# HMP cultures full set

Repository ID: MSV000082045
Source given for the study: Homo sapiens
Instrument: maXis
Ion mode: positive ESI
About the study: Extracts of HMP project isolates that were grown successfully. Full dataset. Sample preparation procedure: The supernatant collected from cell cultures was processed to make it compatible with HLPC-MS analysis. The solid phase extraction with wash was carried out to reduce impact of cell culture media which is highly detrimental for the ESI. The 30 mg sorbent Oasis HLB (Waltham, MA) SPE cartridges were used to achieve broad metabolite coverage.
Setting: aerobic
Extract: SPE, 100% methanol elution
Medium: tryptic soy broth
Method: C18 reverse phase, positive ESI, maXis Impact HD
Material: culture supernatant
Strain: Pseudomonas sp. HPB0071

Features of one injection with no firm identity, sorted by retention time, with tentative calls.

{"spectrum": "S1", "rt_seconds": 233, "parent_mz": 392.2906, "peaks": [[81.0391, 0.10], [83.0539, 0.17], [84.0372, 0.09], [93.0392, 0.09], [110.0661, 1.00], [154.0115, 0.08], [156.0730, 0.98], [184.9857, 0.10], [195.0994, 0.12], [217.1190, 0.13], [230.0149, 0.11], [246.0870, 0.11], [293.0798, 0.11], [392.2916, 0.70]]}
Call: Composition C22H38N3O3+; not identified further. Much of the strong signal is not assigned to this ion.

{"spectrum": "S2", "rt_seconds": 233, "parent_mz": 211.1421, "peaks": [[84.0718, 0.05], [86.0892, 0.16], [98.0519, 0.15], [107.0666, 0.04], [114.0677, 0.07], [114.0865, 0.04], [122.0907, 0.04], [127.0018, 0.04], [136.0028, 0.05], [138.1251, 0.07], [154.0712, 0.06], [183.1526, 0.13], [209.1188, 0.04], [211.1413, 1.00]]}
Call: No confident match or formula.

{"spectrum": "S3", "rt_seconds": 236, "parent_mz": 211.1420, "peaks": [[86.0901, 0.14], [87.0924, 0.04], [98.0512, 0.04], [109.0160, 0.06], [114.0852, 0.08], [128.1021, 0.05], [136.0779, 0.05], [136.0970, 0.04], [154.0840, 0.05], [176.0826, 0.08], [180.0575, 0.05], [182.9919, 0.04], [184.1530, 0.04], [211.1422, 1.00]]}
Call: Fragments with one fitting formula: 136.0970 C5H14NO3+.

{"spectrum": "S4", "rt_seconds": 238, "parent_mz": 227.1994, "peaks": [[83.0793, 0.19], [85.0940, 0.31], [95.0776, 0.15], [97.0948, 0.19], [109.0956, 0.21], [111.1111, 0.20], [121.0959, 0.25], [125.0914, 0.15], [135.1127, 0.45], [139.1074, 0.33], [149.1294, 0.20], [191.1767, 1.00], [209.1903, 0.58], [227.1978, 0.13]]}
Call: Best ion formula, uncertain: C14H27O2+. A better scan would help confirm this. Much of the strong signal is not assigned to this ion.

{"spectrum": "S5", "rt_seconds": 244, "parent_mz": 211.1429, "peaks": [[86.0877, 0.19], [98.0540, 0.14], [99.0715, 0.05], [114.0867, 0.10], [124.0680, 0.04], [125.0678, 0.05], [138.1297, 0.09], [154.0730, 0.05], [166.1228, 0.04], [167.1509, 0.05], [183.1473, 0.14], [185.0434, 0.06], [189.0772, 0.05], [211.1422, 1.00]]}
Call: Best ion formula, uncertain: C11H19N2O2+.

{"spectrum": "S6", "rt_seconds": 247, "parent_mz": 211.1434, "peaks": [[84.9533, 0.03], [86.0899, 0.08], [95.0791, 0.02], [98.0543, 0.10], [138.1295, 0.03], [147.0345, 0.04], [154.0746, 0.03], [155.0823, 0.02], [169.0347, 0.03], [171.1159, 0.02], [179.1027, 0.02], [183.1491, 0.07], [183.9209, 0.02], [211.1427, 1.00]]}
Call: Best ion formula, uncertain: C11H19N2O2+.

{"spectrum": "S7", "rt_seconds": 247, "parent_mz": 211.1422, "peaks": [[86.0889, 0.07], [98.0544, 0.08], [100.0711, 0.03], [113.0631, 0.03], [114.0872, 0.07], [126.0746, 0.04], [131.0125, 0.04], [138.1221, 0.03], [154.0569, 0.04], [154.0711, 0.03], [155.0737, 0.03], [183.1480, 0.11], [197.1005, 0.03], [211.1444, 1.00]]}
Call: Composition C11H19N2O2+; not identified further. A better scan would help confirm this.

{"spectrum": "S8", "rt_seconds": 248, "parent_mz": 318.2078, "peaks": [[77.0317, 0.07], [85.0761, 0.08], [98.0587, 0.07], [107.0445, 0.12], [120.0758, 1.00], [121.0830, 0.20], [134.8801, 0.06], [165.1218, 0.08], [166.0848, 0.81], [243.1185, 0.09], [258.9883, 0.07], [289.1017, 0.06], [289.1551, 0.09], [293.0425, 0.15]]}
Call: Composition C19H28NO3+; not identified further. A better scan would help confirm this. Much of the strong signal is not assigned to this ion.

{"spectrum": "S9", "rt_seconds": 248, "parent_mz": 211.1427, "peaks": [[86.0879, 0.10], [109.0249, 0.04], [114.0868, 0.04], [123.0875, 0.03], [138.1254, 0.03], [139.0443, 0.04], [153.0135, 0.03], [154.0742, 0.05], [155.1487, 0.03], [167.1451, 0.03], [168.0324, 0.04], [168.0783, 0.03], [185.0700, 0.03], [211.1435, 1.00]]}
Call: Best ion formula, uncertain: C11H19N2O2+. A better scan would help confirm this.

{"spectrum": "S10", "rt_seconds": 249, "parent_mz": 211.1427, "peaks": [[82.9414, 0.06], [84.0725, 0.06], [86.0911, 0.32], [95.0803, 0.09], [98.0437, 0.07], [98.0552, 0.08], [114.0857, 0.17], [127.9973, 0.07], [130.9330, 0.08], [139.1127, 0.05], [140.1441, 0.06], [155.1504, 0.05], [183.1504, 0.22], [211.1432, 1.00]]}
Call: Composition C11H19N2O2+; not identified further. A better scan would help confirm this.

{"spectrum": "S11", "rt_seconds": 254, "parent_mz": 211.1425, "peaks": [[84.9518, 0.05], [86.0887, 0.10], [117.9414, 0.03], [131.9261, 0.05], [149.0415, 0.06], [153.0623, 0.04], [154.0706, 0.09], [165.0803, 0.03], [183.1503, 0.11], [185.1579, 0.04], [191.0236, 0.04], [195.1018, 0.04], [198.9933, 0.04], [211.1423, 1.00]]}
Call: Best ion formula, uncertain: C11H19N2O2+. A better scan would help confirm this.

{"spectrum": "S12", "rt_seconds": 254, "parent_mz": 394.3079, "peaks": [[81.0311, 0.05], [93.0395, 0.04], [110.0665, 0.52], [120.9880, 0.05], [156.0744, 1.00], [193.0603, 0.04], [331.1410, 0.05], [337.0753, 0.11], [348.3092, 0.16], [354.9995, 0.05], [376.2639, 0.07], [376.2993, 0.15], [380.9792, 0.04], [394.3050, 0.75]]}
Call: Best ion formula, uncertain: C22H40N3O3+. Much of the strong signal is not assigned to this ion.

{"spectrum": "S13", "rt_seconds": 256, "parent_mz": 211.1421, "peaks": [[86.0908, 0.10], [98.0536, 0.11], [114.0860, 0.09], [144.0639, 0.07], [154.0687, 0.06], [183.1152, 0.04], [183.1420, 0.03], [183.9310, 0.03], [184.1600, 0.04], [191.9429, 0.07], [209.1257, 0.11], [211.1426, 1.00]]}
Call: Composition C11H19N2O2+; not identified further. A better scan would help confirm this.

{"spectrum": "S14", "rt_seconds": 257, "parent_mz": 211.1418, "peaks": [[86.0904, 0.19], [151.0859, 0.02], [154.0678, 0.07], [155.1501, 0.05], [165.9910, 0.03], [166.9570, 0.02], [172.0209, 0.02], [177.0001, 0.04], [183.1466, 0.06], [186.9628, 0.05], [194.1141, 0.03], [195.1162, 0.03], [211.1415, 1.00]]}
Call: Mass differences fit NH3 to 194.1141, CO to 183.1466.

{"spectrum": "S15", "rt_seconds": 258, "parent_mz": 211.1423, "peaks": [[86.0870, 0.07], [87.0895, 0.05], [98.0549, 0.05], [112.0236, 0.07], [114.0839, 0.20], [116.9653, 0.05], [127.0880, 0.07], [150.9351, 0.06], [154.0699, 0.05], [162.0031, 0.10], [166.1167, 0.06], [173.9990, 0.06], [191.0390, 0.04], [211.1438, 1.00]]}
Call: Best ion formula, uncertain: C11H19N2O2+. A better scan would help confirm this.

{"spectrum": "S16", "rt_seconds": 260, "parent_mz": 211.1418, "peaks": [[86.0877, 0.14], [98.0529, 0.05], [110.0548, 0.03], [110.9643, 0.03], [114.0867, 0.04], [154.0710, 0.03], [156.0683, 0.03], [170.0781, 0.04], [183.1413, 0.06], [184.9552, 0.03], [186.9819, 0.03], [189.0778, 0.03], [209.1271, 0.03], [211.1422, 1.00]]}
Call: No annotation.

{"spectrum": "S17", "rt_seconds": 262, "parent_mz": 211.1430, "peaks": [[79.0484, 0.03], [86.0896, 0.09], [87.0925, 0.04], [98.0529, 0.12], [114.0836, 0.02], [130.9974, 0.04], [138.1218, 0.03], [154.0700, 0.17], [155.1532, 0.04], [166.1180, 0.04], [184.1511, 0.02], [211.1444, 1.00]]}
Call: Composition C11H19N2O2+; not identified further. A better scan would help confirm this.

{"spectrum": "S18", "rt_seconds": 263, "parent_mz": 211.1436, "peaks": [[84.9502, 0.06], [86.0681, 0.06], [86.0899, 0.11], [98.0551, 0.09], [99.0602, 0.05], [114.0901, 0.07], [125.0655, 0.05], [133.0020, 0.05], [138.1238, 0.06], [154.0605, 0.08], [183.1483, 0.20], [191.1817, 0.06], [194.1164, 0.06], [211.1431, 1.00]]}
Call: [M+H]+ of C11H18N2O2; a weak lead is Cyclo(proline-leucine), CC(C)CC1NC(=O)C2CCCN2C1=O or something close to it.

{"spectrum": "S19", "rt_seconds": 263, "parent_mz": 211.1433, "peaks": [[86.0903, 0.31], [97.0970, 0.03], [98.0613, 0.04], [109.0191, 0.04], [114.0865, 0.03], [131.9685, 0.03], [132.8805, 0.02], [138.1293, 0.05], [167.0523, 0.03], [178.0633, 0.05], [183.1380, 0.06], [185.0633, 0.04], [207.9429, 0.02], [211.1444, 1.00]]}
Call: Composition C11H19N2O2+; not identified further. A better scan would help confirm this.

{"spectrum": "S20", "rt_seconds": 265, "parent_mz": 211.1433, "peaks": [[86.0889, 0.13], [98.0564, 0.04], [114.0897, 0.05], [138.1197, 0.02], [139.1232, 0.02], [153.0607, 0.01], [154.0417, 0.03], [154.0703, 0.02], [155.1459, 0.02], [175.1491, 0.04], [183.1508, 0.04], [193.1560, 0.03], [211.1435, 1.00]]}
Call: Best ion formula, uncertain: C11H19N2O2+.

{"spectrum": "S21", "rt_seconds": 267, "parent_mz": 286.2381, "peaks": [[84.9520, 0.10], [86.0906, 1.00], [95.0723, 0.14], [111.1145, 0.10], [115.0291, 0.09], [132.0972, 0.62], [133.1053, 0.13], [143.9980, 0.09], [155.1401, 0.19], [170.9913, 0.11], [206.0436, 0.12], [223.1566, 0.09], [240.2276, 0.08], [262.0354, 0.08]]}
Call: Best ion formula, uncertain: C16H32NO3+. Much of the strong signal is not assigned to this ion.

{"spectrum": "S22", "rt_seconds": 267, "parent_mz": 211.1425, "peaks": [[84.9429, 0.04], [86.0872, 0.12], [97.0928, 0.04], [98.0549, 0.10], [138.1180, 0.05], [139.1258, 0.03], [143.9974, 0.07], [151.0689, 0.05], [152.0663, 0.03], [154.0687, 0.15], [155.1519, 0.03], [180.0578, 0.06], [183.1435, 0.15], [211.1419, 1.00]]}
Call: Best ion formula, uncertain: C11H19N2O2+. A better scan would help confirm this.

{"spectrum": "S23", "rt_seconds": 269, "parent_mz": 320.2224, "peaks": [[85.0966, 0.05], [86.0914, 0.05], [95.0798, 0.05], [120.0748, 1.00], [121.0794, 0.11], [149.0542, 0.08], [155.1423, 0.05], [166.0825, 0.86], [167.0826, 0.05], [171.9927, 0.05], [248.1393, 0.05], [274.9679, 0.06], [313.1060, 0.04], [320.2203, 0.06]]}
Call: Best ion formula, uncertain: C19H30NO3+. Much of the strong signal is not assigned to this ion.

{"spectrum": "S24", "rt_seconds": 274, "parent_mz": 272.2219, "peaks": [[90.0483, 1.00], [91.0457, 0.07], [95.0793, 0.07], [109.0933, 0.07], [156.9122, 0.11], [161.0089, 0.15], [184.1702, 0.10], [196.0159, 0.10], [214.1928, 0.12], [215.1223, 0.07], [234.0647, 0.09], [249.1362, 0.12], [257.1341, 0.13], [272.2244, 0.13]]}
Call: Best ion formula, uncertain: C15H30NO3+. Much of the strong signal is not assigned to this ion.

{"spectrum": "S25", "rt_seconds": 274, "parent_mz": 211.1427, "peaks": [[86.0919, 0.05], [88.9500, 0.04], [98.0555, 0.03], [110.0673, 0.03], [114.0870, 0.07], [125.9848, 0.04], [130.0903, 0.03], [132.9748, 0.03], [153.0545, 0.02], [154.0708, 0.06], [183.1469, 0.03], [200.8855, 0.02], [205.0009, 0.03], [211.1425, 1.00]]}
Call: Best ion formula, uncertain: C11H19N2O2+.

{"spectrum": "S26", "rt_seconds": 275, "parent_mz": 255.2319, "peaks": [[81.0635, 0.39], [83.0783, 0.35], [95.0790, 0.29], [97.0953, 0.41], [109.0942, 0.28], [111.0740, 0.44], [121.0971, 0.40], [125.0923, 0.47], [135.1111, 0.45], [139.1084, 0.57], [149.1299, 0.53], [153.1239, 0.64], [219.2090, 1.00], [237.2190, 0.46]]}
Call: Composition C16H31O2+; not identified further. Much of the strong signal is not assigned to this ion.

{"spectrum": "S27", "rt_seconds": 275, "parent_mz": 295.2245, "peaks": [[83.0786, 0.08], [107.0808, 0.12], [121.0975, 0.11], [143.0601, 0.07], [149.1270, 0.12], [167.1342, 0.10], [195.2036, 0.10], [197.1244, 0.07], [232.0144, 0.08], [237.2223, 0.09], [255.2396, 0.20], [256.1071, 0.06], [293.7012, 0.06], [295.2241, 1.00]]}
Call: Not annotated.

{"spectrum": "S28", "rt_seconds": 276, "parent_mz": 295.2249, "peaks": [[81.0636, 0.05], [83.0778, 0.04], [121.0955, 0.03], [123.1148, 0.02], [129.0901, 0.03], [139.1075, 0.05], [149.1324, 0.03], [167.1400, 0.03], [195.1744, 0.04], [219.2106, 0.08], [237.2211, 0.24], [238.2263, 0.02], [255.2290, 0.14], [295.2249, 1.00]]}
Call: Fragments with one fitting formula: 149.1324 C11H17+.

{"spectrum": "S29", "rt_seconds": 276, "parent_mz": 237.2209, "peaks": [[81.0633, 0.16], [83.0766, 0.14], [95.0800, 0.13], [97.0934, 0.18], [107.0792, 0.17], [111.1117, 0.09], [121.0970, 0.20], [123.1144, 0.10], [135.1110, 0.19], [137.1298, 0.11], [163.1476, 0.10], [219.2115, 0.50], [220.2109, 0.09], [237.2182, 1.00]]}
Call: Fragments with one fitting formula: 163.1476 C12H19+.
